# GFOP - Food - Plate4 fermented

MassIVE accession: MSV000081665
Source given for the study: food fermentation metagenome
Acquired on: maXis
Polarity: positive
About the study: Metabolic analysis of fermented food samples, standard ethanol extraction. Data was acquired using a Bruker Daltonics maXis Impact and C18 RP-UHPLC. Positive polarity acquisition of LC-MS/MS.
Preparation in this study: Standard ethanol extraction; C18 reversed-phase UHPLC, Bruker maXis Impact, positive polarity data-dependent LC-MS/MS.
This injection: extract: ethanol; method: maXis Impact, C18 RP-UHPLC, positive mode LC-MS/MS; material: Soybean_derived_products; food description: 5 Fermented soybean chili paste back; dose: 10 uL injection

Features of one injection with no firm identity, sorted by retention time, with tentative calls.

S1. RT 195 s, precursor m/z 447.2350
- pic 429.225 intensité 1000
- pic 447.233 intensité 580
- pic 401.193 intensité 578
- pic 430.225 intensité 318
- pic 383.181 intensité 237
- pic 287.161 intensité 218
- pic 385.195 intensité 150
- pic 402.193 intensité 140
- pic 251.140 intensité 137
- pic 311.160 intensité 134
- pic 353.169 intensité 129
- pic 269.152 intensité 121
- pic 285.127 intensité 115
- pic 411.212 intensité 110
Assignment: Neutral losses: H2O to 429.225, C2H6O to 401.193.

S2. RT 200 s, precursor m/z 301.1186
- pic 283.109 intensité 1000 C16H15N2O3+ (H2O lost)
- pic 211.087 intensité 656 C13H11N2O+ (C3H6O3 lost)
- pic 239.081 intensité 500 C14H11N2O2+ (C2H6O2 lost)
- pic 185.072 intensité 459 C11H9N2O+ (C5H8O3 lost)
- pic 235.088 intensité 188 C15H11N2O+ (CH6O3 lost)
- pic 265.096 intensité 171
- pic 247.089 intensité 155
- pic 167.059 intensité 150 C8H9NO3+•
- pic 284.110 intensité 138
- pic 213.066 intensité 113 C12H9N2O2+ (C4H8O2 lost)
- pic 237.102 intensité 111
- pic 222.080 intensité 107 C14H10N2O+•
- pic 212.089 intensité 102
- pic 236.093 intensité 95 C12H14NO4+ (C4H3N lost)
Assignment: Tentatively 3,4,5-trihydroxy-1-(9H-pyrido[3,4-b]indol-1-yl)pentan-1-one, O=C(CC(O)C(O)CO)c1nccc2c1[nH]c1ccccc12 (C16H16N2O4, [M+H]+). Class: Harmala alkaloids.
Structure candidates for C16H16N2O4 [M+H]+, most likely first: 3,4,5-trihydroxy-1-(9H-pyrido[3,4-b]indol-1-yl)pentan-1-one, O=C(CC(O)C(O)CO)c1nccc2c1[nH]c1ccccc12, p=0.53; other, p=0.47

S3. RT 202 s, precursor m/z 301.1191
- pic 283.109 intensité 1000 C16H15N2O3+ (H2O lost)
- pic 211.087 intensité 797 C13H11N2O+ (C3H6O3 lost)
- pic 239.082 intensité 437 C14H11N2O2+ (C2H6O2 lost)
- pic 192.067 intensité 301
- pic 185.072 intensité 295 C11H9N2O+ (C5H8O3 lost)
- pic 235.086 intensité 199
- pic 284.111 intensité 183
- pic 247.088 intensité 178 C16H11N2O+ (3 H2O lost)
- pic 108.046 intensité 160
- pic 167.062 intensité 144
- pic 146.062 intensité 143
- pic 236.094 intensité 113
- pic 148.075 intensité 100
- pic 220.099 intensité 97
Assignment: Tentatively 3,4,5-trihydroxy-1-(9H-pyrido[3,4-b]indol-1-yl)pentan-1-one, O=C(CC(O)C(O)CO)c1nccc2c1[nH]c1ccccc12 (C16H16N2O4, [M+H]+). Class: Harmala alkaloids.
Structure candidates for C16H16N2O4 [M+H]+, most likely first: 3,4,5-trihydroxy-1-(9H-pyrido[3,4-b]indol-1-yl)pentan-1-one, O=C(CC(O)C(O)CO)c1nccc2c1[nH]c1ccccc12, p=0.50; other, p=0.50

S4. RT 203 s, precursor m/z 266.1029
- pic 146.060 intensité 1000
- pic 192.066 intensité 892 C10H10NO3+ (C3H6O2 lost)
- pic 148.076 intensité 653 C9H10NO+ (C4H6O4 lost)
- pic 108.045 intensité 618 C6H6NO+ (C7H10O4 lost)
- pic 118.066 intensité 427 C8H8N+ (C5H8O5 lost)
- pic 147.066 intensité 365 C6H11O4+ (C7H5NO lost)
- pic 120.081 intensité 274 C8H10N+ (C5H6O5 lost)
- pic 132.045 intensité 176 C8H6NO+ (C5H10O4 lost)
- pic 130.066 intensité 151 C9H8N+ (C4H8O5 lost)
- pic 134.061 intensité 133 C8H8NO+ (C5H8O4 lost)
- pic 164.072 intensité 128
- pic 117.057 intensité 106 C8H7N+•
- pic 109.052 intensité 95
- pic 136.075 intensité 94
Assignment: C13H16NO5+; most likely C13H15NO5 as [M+H]+. No structure assigned.

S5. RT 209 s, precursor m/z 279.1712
- pic 120.082 intensité 1000 C8H10N+ (C7H13NO3 lost)
- pic 103.056 intensité 126
- pic 86.098 intensité 103
- pic 121.085 intensité 67
- pic 136.079 intensité 34
- pic 250.076 intensité 31
Assignment: Tentatively H-Phe-Leu-OH, CC(C)CC(NC(=O)C(N)Cc1ccccc1)C(=O)O or a related isomer (C15H22N2O3, [M+H]+). Class: Carboxylic acids and derivatives. A better scan would help confirm this.

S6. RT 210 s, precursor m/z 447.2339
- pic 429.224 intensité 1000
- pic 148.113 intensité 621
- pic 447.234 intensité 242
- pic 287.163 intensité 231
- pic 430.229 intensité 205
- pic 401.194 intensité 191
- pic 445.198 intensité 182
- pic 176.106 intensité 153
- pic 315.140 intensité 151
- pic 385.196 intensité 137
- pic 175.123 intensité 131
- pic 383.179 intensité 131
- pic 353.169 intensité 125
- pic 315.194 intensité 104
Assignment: Neutral losses: H2O to 429.224. Small ions: 148.113 C10H14N+.

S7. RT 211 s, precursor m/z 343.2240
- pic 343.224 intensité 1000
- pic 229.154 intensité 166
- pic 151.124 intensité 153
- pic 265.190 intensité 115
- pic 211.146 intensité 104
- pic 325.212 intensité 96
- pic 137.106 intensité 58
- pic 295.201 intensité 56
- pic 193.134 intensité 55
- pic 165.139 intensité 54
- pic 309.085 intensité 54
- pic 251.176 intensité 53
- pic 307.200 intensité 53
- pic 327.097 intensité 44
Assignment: Best ion formula, uncertain: C17H31N2O5+. A better scan would help confirm this.

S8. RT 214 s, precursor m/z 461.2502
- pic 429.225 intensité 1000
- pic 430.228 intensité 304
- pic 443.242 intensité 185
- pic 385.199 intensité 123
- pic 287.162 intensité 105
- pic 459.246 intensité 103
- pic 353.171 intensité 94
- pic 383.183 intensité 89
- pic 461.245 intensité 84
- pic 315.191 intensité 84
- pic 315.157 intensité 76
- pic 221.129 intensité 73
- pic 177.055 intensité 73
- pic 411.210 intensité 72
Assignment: Neutral losses: CH4O to 429.225.

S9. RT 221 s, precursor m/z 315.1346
- pic 283.107 intensité 1000
- pic 120.082 intensité 886 C8H10N+ (C9H9NO4 lost)
- pic 211.088 intensité 506 C13H11N2O+ (C4H8O3 lost)
- pic 185.071 intensité 486 C11H9N2O+ (C6H10O3 lost)
- pic 239.082 intensité 232 C14H11N2O2+ (C3H8O2 lost)
- pic 247.087 intensité 188 C16H11N2O+ (CH8O3 lost)
- pic 167.061 intensité 182 C11H7N2+ (C6H12O4 lost)
- pic 235.086 intensité 164
- pic 284.112 intensité 137
- pic 265.098 intensité 92 C16H13N2O2+ (CH6O2 lost)
- pic 222.081 intensité 89
- pic 213.065 intensité 81
- pic 236.093 intensité 80 C12H14NO4+ (C5H5N lost)
- pic 128.071 intensité 77 C6H10NO2+ (C11H9NO2 lost)
Assignment: C17H19N2O4+; most likely C17H18N2O4 as [M+H]+. No structure assigned. Class: Harmala alkaloids.
Structure candidates for C17H18N2O4 [M+H]+, most likely first: COC(CC(=O)c1nccc2c1[nH]c1ccccc12)C(O)CO (in silico), p=0.13; other, p=0.87

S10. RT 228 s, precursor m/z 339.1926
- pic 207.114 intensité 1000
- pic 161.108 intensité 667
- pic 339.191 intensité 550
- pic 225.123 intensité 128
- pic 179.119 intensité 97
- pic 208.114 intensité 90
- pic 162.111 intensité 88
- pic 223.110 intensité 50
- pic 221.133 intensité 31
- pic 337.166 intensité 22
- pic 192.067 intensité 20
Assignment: Formula candidates: C17H27N2O5+, score 0.60. If C17H27N2O5+: peaks explained: 225.123 C11H17N2O3+, 207.114 C11H15N2O2+, 179.119 C10H15N2O+, 161.108 C10H13N2+.

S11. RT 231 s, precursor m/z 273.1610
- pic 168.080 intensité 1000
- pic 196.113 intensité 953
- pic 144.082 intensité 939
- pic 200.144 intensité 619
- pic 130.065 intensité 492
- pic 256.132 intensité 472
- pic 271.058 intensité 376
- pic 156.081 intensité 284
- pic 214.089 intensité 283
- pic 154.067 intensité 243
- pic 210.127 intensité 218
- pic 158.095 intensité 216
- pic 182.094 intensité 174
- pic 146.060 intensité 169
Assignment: Neutral losses: C3H9N to 214.089. Small ions: 156.081 C11H10N+, 144.082 C10H10N+, 130.065 C9H8N+.

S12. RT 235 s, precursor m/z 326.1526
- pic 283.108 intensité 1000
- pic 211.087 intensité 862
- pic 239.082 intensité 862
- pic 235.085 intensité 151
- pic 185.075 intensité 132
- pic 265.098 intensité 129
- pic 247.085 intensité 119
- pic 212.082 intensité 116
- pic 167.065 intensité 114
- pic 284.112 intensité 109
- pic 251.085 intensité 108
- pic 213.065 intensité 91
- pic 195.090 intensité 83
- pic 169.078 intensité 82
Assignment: Not annotated.

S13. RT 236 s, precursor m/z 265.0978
- pic 265.098 intensité 1000 C16H13N2O2+ (precursor)
- pic 206.084 intensité 966 C14H10N2+•
- pic 247.087 intensité 401 C16H11N2O+ (H2O lost)
- pic 207.090 intensité 271
- pic 219.092 intensité 243 C15H11N2+ (CH2O2 lost)
- pic 185.071 intensité 106 C11H9N2O+ (C5H4O lost)
- pic 248.092 intensité 97
- pic 235.087 intensité 95 C15H11N2O+ (CH2O lost)
- pic 167.061 intensité 93 C11H7N2+ (C5H6O2 lost)
- pic 220.096 intensité 47
- pic 208.096 intensité 39
- pic 205.077 intensité 31
Assignment: [M+H]+ of C16H12N2O2, probably Perlolyrine, OCc1ccc(-c2nccc3c2[nH]c2ccccc23)o1.
Structure candidates for C16H12N2O2 [M+H]+, most likely first: Perlolyrine, OCc1ccc(-c2nccc3c2[nH]c2ccccc23)o1, p=0.74; other, p=0.26

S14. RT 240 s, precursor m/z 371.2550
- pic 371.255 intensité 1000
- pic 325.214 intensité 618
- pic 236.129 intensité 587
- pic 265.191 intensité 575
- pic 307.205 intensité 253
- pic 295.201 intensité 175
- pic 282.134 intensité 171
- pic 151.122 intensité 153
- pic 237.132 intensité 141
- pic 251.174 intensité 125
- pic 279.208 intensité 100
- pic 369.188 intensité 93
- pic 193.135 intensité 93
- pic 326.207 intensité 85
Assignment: Neutral losses: C2H6O to 325.214.

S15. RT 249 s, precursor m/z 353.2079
- pic 221.129 intensité 1000 C12H17N2O2+ (C6H12O3 lost)
- pic 353.207 intensité 729 C18H29N2O5+ (precursor)
- pic 175.123 intensité 560 C11H15N2+ (C7H14O5 lost)
- pic 351.134 intensité 180
- pic 222.134 intensité 129
- pic 237.122 intensité 94
- pic 107.061 intensité 89 C6H7N2+
- pic 239.140 intensité 81 C12H19N2O3+ (C6H10O2 lost)
- pic 193.134 intensité 74 C11H17N2O+ (C7H12O4 lost)
- pic 176.130 intensité 64
- pic 292.121 intensité 55
- pic 351.180 intensité 35
- pic 305.132 intensité 35
- pic 207.118 intensité 34
Assignment: C18H29N2O5+; most likely C18H28N2O5 as [M+H]+. No structure assigned.

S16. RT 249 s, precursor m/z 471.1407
- pic 309.088 intensité 1000 C17H13N2O4+ (C6H10O5 lost)
- pic 291.077 intensité 578 C17H11N2O3+ (C6H12O6 lost)
- pic 247.088 intensité 358 C16H11N2O+
- pic 263.082 intensité 356 C16H11N2O2+
- pic 281.092 intensité 294 C16H13N2O3+ (C7H10O6 lost)
- pic 310.090 intensité 227
- pic 292.080 intensité 148
- pic 265.097 intensité 99
- pic 248.091 intensité 75
- pic 264.085 intensité 69
- pic 282.095 intensité 53
- pic 293.092 intensité 47
- pic 471.140 intensité 47 C23H23N2O9+ (precursor)
- pic 453.128 intensité 44
Assignment: C23H23N2O9+; most likely C23H22N2O9 as [M+H]+. No structure assigned.

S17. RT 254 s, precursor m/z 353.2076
- pic 221.129 intensité 1000 C12H17N2O2+ (C6H12O3 lost)
- pic 353.208 intensité 929 C18H29N2O5+ (precursor)
- pic 175.124 intensité 684 C11H15N2+ (C7H14O5 lost)
- pic 193.134 intensité 127 C11H17N2O+ (C7H12O4 lost)
- pic 239.141 intensité 101 C12H19N2O3+ (C6H10O2 lost)
- pic 222.131 intensité 98
- pic 351.190 intensité 95
- pic 107.061 intensité 77 C6H7N2+
- pic 237.123 intensité 65
- pic 176.126 intensité 61
- pic 133.075 intensité 57
- pic 151.077 intensité 52
- pic 152.073 intensité 34
- pic 119.057 intensité 28
Assignment: C18H29N2O5+; most likely C18H28N2O5 as [M+H]+. No structure assigned.

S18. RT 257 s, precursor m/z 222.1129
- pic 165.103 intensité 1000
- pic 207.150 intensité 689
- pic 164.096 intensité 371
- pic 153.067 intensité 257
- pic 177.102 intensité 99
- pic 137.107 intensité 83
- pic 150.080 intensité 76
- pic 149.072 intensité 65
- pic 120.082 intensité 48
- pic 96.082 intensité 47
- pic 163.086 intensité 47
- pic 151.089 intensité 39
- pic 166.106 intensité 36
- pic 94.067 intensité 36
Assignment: Ion formula C12H16NO3+; adduct and structure open. A better scan would help confirm this. Much of the strong signal is not assigned to this ion.

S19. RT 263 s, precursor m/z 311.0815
- pic 156.077 intensité 1000 C6H10N3O2+ (C6H5NO2S lost)
- pic 156.012 intensité 379 C6H6NO2S+ (C6H9N3O2 lost)
- pic 108.045 intensité 335 C6H6NO+
- pic 92.050 intensité 162 C6H6N+
- pic 311.080 intensité 130 C12H15N4O4S+ (precursor)
- pic 245.104 intensité 122 C12H13N4O2+ (H2O2S lost)
- pic 155.068 intensité 93
- pic 154.062 intensité 93 C6H8N3O2+ (C6H7NO2S lost)
- pic 173.059 intensité 88
- pic 218.024 intensité 69 C6H8N3O4S+ (C6H7N lost)
- pic 157.081 intensité 64
- pic 230.080 intensité 53
- pic 127.051 intensité 38
- pic 141.053 intensité 37
Assignment: [M+H]+ of C12H14N4O4S, probably Sulfadimethoxine, COc1cc(NS(=O)(=O)c2ccc(N)cc2)nc(OC)n1. Class: Benzene and substituted derivatives.
Structure candidates for C12H14N4O4S [M+H]+, most likely first: Sulfadimethoxine, COc1cc(NS(=O)(=O)c2ccc(N)cc2)nc(OC)n1, p=0.79; sulphamoprine, COc1cc(OC)nc(NS(=O)(=O)c2ccc(N)cc2)n1, p=0.09; Sulfadoxine, COc1ncnc(NS(=O)(=O)c2ccc(N)cc2)c1OC, p=0.05; other, p=0.07

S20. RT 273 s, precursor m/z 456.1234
- pic 263.082 intensité 1000 C16H11N2O2+ (C6H11NO4S lost)
- pic 309.088 intensité 692 C17H13N2O4+ (C5H9NO2S lost)
- pic 281.092 intensité 582 C16H13N2O3+ (C6H9NO3S lost)
- pic 392.124 intensité 499 C21H18N3O5+ (CH4OS lost)
- pic 264.088 intensité 407
- pic 374.114 intensité 316 C21H16N3O4+ (CH6O2S lost)
- pic 291.077 intensité 217 C17H11N2O3+ (C5H11NO3S lost)
- pic 375.120 intensité 176
- pic 393.126 intensité 149
- pic 438.113 intensité 148 C22H20N3O5S+ (H2O lost)
- pic 310.091 intensité 135
- pic 282.096 intensité 126
- pic 279.077 intensité 115 C16H11N2O3+ (C6H11NO3S lost)
- pic 327.100 intensité 102 C17H15N2O5+ (C5H7NOS lost)
Assignment: Best ion formula, uncertain: C22H22N3O6S+.

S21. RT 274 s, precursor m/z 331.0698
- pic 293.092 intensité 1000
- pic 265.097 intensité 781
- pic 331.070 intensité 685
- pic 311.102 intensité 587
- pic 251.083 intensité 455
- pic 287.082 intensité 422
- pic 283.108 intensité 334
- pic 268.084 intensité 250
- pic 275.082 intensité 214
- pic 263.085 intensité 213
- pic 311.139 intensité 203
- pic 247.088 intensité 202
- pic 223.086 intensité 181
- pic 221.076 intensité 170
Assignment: Ion formula C17H12N2NaO4+; adduct and structure open. Another ion of the same compound would help confirm this. Much of the strong signal is not assigned to this ion.

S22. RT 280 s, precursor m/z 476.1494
- pic 299.103 intensité 1000 C16H15N2O4+ (C6H11NO3S lost)
- pic 327.099 intensité 888 C17H15N2O5+ (C5H11NO2S lost)
- pic 458.139 intensité 687 C22H24N3O6S+ (H2O lost)
- pic 309.087 intensité 432 C17H13N2O4+ (C5H13NO3S lost)
- pic 300.106 intensité 300
- pic 459.143 intensité 235
- pic 281.087 intensité 156 C17H15NOS+•
- pic 328.103 intensité 141
- pic 440.128 intensité 125 C22H22N3O5S+ (2 H2O lost)
- pic 310.091 intensité 120
- pic 251.082 intensité 114 C15H11N2O2+
- pic 124.111 intensité 97
- pic 412.137 intensité 86
- pic 283.073 intensité 83 C15H11N2O4+ (C7H15NO3S lost)
Assignment: C22H26N3O7S+; most likely C22H25N3O7S as [M+H]+. No structure assigned. A better scan would help confirm this.

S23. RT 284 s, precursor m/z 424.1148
- pic 263.082 intensité 1000 C16H11N2O2+ (C5H7NO5 lost)
- pic 281.093 intensité 266 C16H13N2O3+ (C5H5NO4 lost)
- pic 264.086 intensité 189
- pic 309.088 intensité 183 C17H13N2O4+ (C4H5NO3 lost)
- pic 291.077 intensité 64 C17H11N2O3+ (C4H7NO4 lost)
- pic 206.085 intensité 54
- pic 282.096 intensité 49
- pic 310.091 intensité 42
- pic 424.116 intensité 37 C21H18N3O7+ (precursor)
- pic 235.088 intensité 29
Assignment: C21H18N3O7+; most likely C21H17N3O7 as [M+H]+. No structure assigned.
Structure candidates for C21H17N3O7 [M+H]+, most likely first: O=C(O)CC(NC(=O)c1cc2c([nH]c3ccccc32)c(-c2ccc(CO)o2)n1)C(=O)O (in silico), p=0.17; other, p=0.83

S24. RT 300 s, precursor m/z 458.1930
- pic 309.090 intensité 1000 C17H13N2O4+ (C6H15NO3 lost)
- pic 299.103 intensité 885 C16H15N2O4+ (C7H13NO3 lost)
- pic 327.097 intensité 722
- pic 440.180 intensité 607
- pic 263.080 intensité 528 C13H13NO5+•
- pic 281.092 intensité 489 C16H13N2O3+ (C7H15NO4 lost)
- pic 320.102 intensité 340 C15H16N2O6+•
- pic 291.077 intensité 244
- pic 441.185 intensité 133
- pic 251.083 intensité 122 C15H11N2O2+
- pic 328.101 intensité 122
- pic 300.105 intensité 122
- pic 426.162 intensité 113
- pic 394.178 intensité 106 C22H24N3O4+ (CH2O2 + H2O lost)
Assignment: C23H28N3O7+; most likely C23H27N3O7 as [M+H]+. No structure assigned. A better scan would help confirm this.

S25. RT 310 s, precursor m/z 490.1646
- pic 309.087 intensité 1000 C17H13N2O4+ (C6H15NO3S lost)
- pic 474.167 intensité 334
- pic 291.076 intensité 325 C17H11N2O3+ (C6H17NO4S lost)
- pic 327.098 intensité 295 C17H15N2O5+ (C6H13NO2S lost)
- pic 299.103 intensité 240 C16H15N2O4+ (C7H13NO3S lost)
- pic 310.091 intensité 156
- pic 281.093 intensité 139 C16H13N2O3+
- pic 255.077 intensité 128 C14H11N2O3+
- pic 428.161 intensité 88
- pic 237.067 intensité 86 C14H9N2O2+
- pic 475.171 intensité 71
- pic 227.082 intensité 60 C13H11N2O2+
- pic 263.082 intensité 58 C16H11N2O2+
- pic 328.099 intensité 57
Assignment: Best ion formula, uncertain: C23H28N3O7S+.

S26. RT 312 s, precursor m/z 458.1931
- pic 309.087 intensité 1000 C17H13N2O4+ (C6H15NO3 lost)
- pic 327.099 intensité 324 C17H15N2O5+ (C6H13NO2 lost)
- pic 299.103 intensité 277 C16H15N2O4+ (C7H13NO3 lost)
- pic 291.077 intensité 271
- pic 281.093 intensité 215 C16H13N2O3+ (C7H15NO4 lost)
- pic 440.182 intensité 201 C23H26N3O6+ (H2O lost)
- pic 310.090 intensité 192
- pic 263.082 intensité 117 C16H11N2O2+ (C7H17NO5 lost)
- pic 255.077 intensité 102 C14H11N2O3+
- pic 227.082 intensité 97 C13H11N2O2+
- pic 328.101 intensité 96
- pic 458.194 intensité 90 C23H28N3O7+ (precursor)
- pic 426.166 intensité 78 C22H24N3O6+ (CH4O lost)
- pic 237.067 intensité 68 C14H9N2O2+
Assignment: C23H28N3O7+; most likely C23H27N3O7 as [M+H]+. No structure assigned. A better scan would help confirm this.

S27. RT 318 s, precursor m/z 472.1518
- pic 263.082 intensité 1000 C16H11N2O2+
- pic 281.092 intensité 604 C16H13N2O3+ (C10H9NO3 lost)
- pic 309.086 intensité 436
- pic 327.100 intensité 382 C17H15N2O5+ (C9H7NO lost)
- pic 299.106 intensité 318 C19H13N3O+•
- pic 440.180 intensité 311
- pic 264.082 intensité 199
- pic 291.073 intensité 177
- pic 472.152 intensité 131 C26H22N3O6+ (precursor)
- pic 282.095 intensité 120
- pic 300.102 intensité 108 C17H16O5+•
- pic 310.089 intensité 95
- pic 394.174 intensité 85
- pic 328.101 intensité 82
Assignment: C26H22N3O6+; most likely C26H21N3O6 as [M+H]+. No structure assigned. A better scan would help confirm this.
Structure candidates for C26H21N3O6 [M+H]+, most likely first: O=C(NC(Cc1ccc(O)cc1)C(=O)O)c1cc2c([nH]c3ccccc32)c(-c2ccc(CO)o2)n1 (in silico), p=0.17; other, p=0.83

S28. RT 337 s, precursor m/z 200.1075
- pic 109.053 intensité 1000 C6H7NO+•
- pic 200.107 intensité 267 C13H14NO+ (precursor)
- pic 108.045 intensité 182 C6H6NO+ (C7H8 lost)
- pic 107.072 intensité 162
- pic 106.066 intensité 136 C7H8N+ (C6H6O lost)
- pic 167.072 intensité 61
- pic 185.086 intensité 48
- pic 81.033 intensité 36
- pic 110.058 intensité 36
- pic 198.093 intensité 31
- pic 80.055 intensité 25
- pic 165.074 intensité 24
Assignment: Tentatively 3-(4-methylanilino)phenol, Cc1ccc(Nc2cccc(O)c2)cc1 or a related isomer (C13H13NO, [M+H]+). Class: Benzene and substituted derivatives.

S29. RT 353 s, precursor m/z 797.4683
- pic 423.363 intensité 1000 C30H47O+
- pic 441.374 intensité 868 C30H49O2+
- pic 141.019 intensité 401 C6H5O4+
- pic 424.366 intensité 337
- pic 442.377 intensité 290
- pic 163.061 intensité 217 C6H11O5+
- pic 203.180 intensité 196 C15H23+
- pic 159.029 intensité 145 C6H7O5+
- pic 217.196 intensité 137 C16H25+
- pic 405.353 intensité 132 C30H45+
- pic 599.395 intensité 114 C36H55O7+ (C6H14O7 lost)
- pic 221.191 intensité 112 C15H25O+
- pic 219.175 intensité 97 C15H23O+
- pic 145.051 intensité 88 C6H9O4+
Assignment: Tentatively Soyasaponin III, CC1(C)CC(O)C2(C)CCC3(C)C(=CCC4C5(C)CCC(OC6OC(C(=O)O)C(O)C(O)C6OC6OC(CO)C(O)C(O)C6O)C(C)(CO)C5CCC43C)C2C1 or a related isomer (C42H68O14, [M+H]+). Class: Prenol lipids.
Structure candidates for C42H68O14 [M+H]+, most likely first: Soyasaponin III, CC1(C)CC(O)C2(C)CCC3(C)C(=CCC4C5(C)CCC(OC6OC(C(=O)O)C(O)C(O)C6OC6OC(CO)C(O)C(O)C6O)C(C)(CO)C5CCC43C)C2C1, p=0.69; CC1(C)CC2C3=CCC4C5(C)CCC(OC6OC(C(=O)O)C(O)C(O)C6OC6OC(CO)C(O)C(O)C6O)C(C)(CO)C5CCC4(C)C3(C)CCC2(C)CC1O, p=0.07; other, p=0.24
